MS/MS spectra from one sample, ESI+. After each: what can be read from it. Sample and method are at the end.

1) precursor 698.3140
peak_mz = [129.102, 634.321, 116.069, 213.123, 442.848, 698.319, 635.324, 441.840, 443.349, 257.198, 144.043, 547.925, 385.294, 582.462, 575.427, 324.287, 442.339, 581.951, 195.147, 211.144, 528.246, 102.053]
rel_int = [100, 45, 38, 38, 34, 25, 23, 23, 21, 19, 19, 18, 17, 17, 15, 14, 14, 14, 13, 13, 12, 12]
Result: Low-mass fragments fit 116.069 C5H10NO2+, 102.053 C4H8NO2+. No confident formula. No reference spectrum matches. Retention 6.9 min.

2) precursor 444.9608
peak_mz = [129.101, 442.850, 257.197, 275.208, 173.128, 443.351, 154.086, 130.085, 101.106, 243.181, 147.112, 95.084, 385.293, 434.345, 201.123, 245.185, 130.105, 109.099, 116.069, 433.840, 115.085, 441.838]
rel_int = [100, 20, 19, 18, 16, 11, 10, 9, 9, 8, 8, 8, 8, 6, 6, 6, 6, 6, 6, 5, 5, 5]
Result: Low-mass fragments fit 116.069 C5H10NO2+, 115.085 C5H11N2O+, 101.106 C5H13N2+. Tentative formulas, best first: C14H19BrKN2O3S2+, score 0.44. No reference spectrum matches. Retention 6.9 min.

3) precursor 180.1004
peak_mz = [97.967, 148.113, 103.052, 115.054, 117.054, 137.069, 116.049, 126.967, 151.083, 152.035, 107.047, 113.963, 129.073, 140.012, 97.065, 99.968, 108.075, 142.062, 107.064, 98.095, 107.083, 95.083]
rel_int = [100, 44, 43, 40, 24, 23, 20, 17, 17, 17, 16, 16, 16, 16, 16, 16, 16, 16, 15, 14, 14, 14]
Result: Best ion formula, uncertain: C10H14NO2+. Much of the strong signal is not assigned to this ion. Retention 7.0 min.

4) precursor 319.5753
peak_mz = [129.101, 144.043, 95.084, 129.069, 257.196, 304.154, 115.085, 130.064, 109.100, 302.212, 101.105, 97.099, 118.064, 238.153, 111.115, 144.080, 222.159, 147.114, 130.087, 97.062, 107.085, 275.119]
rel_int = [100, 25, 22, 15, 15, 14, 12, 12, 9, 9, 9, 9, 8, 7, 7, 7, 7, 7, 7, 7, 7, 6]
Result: Low-mass fragments fit 115.085 C5H11N2O+, 111.115 C8H15+, 101.105 C5H13N2+, 97.099 C7H13+. No confident formula. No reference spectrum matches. Retention 7.0 min.

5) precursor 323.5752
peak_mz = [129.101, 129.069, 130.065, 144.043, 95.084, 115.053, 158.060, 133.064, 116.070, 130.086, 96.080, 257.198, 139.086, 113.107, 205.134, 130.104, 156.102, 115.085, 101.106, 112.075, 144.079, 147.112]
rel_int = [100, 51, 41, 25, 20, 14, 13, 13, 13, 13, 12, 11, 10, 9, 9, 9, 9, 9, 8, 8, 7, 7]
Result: Low-mass fragments fit 116.070 C5H10NO2+, 115.085 C5H11N2O+, 113.107 C6H13N2+, 101.106 C5H13N2+. No confident formula. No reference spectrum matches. Retention 7.1 min.

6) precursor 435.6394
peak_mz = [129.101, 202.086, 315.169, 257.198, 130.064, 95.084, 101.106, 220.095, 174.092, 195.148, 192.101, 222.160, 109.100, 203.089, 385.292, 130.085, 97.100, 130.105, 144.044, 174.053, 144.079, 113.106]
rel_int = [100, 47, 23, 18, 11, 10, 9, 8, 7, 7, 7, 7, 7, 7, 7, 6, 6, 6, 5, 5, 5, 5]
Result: Low-mass fragments fit 101.106 C5H13N2+, 97.100 C7H13+. No confident formula. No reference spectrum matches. Retention 7.1 min.

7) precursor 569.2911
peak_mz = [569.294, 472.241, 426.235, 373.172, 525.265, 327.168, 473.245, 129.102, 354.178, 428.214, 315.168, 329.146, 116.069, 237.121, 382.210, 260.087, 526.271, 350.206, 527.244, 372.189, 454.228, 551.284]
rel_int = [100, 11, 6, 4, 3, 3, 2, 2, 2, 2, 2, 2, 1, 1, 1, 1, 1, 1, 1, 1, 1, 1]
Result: Precursor loses H2O to 551.284, C3H6 to 527.244. Low-mass fragments fit 116.069 C5H10NO2+. Tentative formulas, best first: C30H41N4O7+, score 0.09. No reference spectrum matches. Retention 7.1 min.

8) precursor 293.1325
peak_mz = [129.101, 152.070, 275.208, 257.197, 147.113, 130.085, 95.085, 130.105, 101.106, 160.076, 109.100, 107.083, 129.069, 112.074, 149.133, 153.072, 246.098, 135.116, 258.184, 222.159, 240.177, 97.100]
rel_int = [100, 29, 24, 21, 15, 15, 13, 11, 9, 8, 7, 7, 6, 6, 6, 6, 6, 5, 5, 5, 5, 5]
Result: Low-mass fragments fit 149.133 C11H17+, 101.106 C5H13N2+. Tentative formulas, best first: C11H21N2O7+, score 0.18; C12H17N6O3+, score 0.08. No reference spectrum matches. Retention 7.2 min.

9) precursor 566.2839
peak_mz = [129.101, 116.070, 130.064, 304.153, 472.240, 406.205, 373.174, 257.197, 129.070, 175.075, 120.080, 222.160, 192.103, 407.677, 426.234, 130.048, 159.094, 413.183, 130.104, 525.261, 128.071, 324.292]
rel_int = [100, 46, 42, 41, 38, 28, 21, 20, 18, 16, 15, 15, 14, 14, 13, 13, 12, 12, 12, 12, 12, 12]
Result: Low-mass fragments fit 116.070 C5H10NO2+. No confident formula. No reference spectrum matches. Retention 7.2 min.

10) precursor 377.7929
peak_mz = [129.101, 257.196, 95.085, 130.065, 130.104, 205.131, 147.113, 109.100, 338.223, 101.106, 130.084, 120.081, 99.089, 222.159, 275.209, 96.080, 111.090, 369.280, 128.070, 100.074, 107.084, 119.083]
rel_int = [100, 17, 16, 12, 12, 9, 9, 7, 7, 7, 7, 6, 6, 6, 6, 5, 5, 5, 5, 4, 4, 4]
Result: Low-mass fragments fit 120.081 C8H10N+, 101.106 C5H13N2+. No confident formula. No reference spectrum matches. Retention 7.2 min.

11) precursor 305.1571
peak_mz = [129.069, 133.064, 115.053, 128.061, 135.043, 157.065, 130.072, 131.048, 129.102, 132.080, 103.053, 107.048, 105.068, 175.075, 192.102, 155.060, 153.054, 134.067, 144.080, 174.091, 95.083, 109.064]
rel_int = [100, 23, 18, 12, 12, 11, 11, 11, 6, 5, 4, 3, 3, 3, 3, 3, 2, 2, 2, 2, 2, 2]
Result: Best ion formula, uncertain: C17H22NO4+. The selected precursor is its M+1 isotope peak. Retention 7.3 min.

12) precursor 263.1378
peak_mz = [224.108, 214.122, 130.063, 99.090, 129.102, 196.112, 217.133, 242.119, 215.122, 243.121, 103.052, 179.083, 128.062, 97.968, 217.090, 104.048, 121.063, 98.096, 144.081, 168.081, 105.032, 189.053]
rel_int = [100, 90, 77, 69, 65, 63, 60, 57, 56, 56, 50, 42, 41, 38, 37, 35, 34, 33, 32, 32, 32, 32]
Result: Precursor loses CH2O2 to 217.133. Low-mass fragments fit 99.090 C5H11N2+, 98.096 C6H12N+. No confident formula. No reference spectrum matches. Retention 7.3 min.

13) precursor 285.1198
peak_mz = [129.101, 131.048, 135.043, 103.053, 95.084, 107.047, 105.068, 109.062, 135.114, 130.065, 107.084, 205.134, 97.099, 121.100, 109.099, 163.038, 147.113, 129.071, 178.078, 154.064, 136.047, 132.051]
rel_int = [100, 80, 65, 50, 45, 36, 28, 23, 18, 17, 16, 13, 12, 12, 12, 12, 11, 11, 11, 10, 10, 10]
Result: Low-mass fragments fit 97.099 C7H13+. Tentative formulas, best first: C16H17N2O3+, score 0.25. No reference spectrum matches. Retention 7.3 min.

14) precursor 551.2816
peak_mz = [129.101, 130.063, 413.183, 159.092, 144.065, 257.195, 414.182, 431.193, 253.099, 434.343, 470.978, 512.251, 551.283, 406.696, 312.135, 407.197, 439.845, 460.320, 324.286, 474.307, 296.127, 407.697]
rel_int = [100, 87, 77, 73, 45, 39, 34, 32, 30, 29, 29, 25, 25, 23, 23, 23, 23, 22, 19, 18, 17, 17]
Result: No confident formula. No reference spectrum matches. Retention 7.5 min.

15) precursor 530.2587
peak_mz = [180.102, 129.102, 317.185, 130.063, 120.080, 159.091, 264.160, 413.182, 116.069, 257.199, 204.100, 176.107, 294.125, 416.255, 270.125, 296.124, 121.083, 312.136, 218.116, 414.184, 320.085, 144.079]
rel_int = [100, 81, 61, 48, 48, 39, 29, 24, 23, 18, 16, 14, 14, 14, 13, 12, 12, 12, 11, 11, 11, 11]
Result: Low-mass fragments fit 116.069 C5H10NO2+. No confident formula. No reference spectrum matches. Retention 7.5 min.

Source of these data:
Species: Photorhabdus or Xenorhabdus
Instrument: impact
Preparation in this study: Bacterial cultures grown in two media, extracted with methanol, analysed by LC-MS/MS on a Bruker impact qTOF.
Material: bacterial culture extract
Extract: methanol
Method: Bruker impact qTOF LC-MS/MS
Project: PhotoXeno Thai screen
Repository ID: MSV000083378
